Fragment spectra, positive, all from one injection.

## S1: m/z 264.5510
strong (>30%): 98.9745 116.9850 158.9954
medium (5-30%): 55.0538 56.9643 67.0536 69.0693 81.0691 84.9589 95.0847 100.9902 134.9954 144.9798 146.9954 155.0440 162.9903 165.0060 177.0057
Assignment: Small ions: 55.0538 C4H7+. Eluted at 1.9 min.

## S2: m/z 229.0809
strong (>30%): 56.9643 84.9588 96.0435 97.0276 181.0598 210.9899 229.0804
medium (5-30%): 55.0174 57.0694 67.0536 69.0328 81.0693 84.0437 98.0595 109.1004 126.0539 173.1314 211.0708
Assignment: Likely 5,6-Dihydrouridine, O=C1CCN(C2OC(CO)C(O)C2O)C(=O)N1 or a close isomer (C9H14N2O6, [M+H-H2O]+). Eluted at 1.8 min.
Candidates, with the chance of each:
  5,6-Dihydrouridine, O=C1CCN(C2OC(CO)C(O)C2O)C(=O)N1 as [M+H-H2O]+ 0.45
  O=C1CCN2C(=N1)OC1C(O)C(CO)OC12 as [M+H]+ 0.10
  not listed 0.45
Fragment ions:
  55.0174 = C3H3O+
  57.0694 = C4H9+
  67.0536 = C5H7+
  69.0328 = C4H5O+
  81.0693 = C6H9+
  84.0437 = C4H6NO+
  96.0435 = C5H6NO+
  97.0276 = C5H5O2+
  98.0595 = C5H8NO+
  109.1004 = C8H13+
  126.0539 = C6H8NO2+
  181.0598 = C8H9N2O3+ (loss of CH4O2)
  211.0708 = C9H11N2O4+ (loss of H2O)
  229.0804 = C9H13N2O5+ (precursor)

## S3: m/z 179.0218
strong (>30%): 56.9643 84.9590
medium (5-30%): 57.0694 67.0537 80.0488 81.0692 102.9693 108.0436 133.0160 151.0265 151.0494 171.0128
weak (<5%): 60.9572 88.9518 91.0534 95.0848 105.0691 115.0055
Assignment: Likely calcium adduct ion: CaC4H11O5+. Eluted at 1.8 min.

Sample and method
Source: Homo sapiens
Mass spectrometer: Orbitrap Fusion Lumos
Study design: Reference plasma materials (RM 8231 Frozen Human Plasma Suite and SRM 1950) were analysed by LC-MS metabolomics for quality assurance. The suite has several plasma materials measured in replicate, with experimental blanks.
Extract: cold ethanol protein precipitation
Material: plasma (NIST RM 8231 suite)
Method: C18 HSS T3, positive mode
Group: suite 3 material C
Project: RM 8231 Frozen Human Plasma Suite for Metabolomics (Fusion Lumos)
